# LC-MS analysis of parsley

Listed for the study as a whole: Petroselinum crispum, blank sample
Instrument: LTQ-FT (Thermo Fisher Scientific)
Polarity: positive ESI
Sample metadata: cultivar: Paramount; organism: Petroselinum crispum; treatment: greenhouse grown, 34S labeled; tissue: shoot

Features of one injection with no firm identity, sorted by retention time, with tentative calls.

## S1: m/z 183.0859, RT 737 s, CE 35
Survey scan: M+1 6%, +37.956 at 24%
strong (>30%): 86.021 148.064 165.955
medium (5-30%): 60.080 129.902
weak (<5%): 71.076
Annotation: Ion formula C6H15O6+; adduct and structure open. A better scan would help confirm this. Some main peaks are unassigned, so the spectrum may be mixed.

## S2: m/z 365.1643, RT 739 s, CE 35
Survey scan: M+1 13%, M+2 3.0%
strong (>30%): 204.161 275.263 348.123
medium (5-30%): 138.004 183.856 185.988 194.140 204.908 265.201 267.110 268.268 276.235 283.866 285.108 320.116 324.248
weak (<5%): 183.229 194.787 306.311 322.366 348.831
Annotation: Tentative composition C12H29O12+. Another ion of the same compound would help confirm this. Some main peaks are unassigned, so the spectrum may be mixed.

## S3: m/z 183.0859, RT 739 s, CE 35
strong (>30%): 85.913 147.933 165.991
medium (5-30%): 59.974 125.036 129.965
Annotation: Ion formula C6H15O6+; adduct and structure open. A better scan would help confirm this. Some main peaks are unassigned, so the spectrum may be mixed. The spectrum may be mixed.

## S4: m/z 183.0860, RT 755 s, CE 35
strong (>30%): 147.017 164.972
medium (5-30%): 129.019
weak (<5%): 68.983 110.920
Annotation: Ion formula C6H15O6+; adduct and structure open. A better scan would help confirm this. Some main peaks are unassigned, so the spectrum may be mixed. The spectrum may be mixed.

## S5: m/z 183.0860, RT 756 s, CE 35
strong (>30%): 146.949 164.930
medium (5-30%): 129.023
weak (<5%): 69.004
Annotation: Ion formula C6H15O6+; adduct and structure open. A better scan would help confirm this. Some main peaks are unassigned, so the spectrum may be mixed. The spectrum may be mixed.

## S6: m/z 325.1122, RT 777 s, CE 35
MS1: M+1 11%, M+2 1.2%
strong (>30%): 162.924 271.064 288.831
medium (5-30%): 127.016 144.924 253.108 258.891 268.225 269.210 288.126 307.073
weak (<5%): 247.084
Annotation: Tentative composition C12H21O10+. Another ion of the same compound would help confirm this. Some main peaks are unassigned, so the spectrum may be mixed.

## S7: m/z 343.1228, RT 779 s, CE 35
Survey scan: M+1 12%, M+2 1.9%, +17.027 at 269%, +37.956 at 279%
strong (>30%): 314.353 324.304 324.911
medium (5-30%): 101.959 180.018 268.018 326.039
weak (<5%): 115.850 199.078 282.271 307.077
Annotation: Tentative composition C12H23O11+. A better scan would help confirm this. Some main peaks are unassigned, so the spectrum may be mixed.

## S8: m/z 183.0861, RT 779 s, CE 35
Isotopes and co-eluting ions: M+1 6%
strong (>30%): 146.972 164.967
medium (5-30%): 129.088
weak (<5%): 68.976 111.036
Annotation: Ion formula C6H15O6+; adduct and structure open. A better scan would help confirm this. Some main peaks are unassigned, so the spectrum may be mixed.

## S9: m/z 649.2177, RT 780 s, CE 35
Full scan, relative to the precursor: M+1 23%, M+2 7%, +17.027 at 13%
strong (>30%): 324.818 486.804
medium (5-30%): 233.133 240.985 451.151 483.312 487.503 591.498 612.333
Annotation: Tentative composition C24H41O20+. A better scan would help confirm this. Some main peaks are unassigned, so the spectrum may be mixed.

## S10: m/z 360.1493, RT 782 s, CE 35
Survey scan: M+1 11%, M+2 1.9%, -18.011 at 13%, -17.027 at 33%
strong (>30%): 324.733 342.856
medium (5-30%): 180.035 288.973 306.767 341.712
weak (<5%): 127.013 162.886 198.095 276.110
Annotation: Tentative composition C12H26NO11+. Another ion of the same compound would help confirm this. Some main peaks are unassigned, so the spectrum may be mixed.

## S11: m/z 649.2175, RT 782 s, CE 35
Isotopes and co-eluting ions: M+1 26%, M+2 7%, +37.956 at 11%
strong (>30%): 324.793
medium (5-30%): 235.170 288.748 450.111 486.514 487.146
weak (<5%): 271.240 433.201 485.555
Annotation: Tentative composition C24H41O20+. A better scan would help confirm this. Some main peaks are unassigned, so the spectrum may be mixed.

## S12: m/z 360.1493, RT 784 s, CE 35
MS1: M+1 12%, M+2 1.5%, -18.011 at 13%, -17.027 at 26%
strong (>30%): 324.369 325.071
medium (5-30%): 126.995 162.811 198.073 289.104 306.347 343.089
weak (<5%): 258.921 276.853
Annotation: Tentative composition C12H26NO11+. Another ion of the same compound would help confirm this. Some main peaks are unassigned, so the spectrum may be mixed.

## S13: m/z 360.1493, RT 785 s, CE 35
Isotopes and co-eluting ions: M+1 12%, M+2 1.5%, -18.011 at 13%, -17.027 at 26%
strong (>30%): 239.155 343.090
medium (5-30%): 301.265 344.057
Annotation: Tentative composition C12H26NO11+. Another ion of the same compound would help confirm this. Some main peaks are unassigned, so the spectrum may be mixed.

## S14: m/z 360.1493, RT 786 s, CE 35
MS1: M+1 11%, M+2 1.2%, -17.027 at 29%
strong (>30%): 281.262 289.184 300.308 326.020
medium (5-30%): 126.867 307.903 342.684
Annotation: Tentative composition C12H26NO11+. Another ion of the same compound would help confirm this. Some main peaks are unassigned, so the spectrum may be mixed.

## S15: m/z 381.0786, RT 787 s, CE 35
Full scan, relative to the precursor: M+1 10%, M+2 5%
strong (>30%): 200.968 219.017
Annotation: Tentative composition C12H22KO11+. Another ion of the same compound would help confirm this. Some main peaks are unassigned, so the spectrum may be mixed.

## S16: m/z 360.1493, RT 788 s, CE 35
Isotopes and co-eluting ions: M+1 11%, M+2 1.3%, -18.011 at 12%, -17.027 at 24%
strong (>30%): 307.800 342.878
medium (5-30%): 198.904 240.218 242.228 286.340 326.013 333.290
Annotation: Tentative composition C12H26NO11+. Another ion of the same compound would help confirm this. Some main peaks are unassigned, so the spectrum may be mixed.

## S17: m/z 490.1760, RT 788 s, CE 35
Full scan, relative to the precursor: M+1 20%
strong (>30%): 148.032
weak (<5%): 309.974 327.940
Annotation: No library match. Ranked ion formulas (unconfirmed): C25H27F3N3O2S+ (score 0.51, explains 68%). Top candidate: [M+H]+ of C25H26F3N3O2S.

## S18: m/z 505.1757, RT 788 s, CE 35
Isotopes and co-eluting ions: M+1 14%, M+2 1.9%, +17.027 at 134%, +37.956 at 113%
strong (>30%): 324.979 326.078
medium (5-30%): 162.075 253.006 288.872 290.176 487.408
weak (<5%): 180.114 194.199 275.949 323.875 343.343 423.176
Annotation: Tentative composition C18H33O16+. Another ion of the same compound would help confirm this. Some main peaks are unassigned, so the spectrum may be mixed.

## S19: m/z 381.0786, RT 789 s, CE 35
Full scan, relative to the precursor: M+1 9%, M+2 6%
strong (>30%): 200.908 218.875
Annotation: Likely inorganic or metal-containing ion.

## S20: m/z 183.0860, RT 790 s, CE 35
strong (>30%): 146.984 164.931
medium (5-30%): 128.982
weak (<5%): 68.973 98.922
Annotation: Tentative composition C6H15O6+. Some main peaks are unassigned, so the spectrum may be mixed. The spectrum may be mixed.

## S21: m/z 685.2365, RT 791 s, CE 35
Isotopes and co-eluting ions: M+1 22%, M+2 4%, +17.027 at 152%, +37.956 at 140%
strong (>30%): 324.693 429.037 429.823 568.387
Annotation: Tentative composition C24H45O22+. Another ion of the same compound would help confirm this. Some main peaks are unassigned, so the spectrum may be mixed.

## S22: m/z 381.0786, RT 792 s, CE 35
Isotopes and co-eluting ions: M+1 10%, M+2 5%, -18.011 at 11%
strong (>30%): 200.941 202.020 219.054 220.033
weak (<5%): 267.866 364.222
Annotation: Tentative composition C12H22KO11+. Another ion of the same compound would help confirm this.
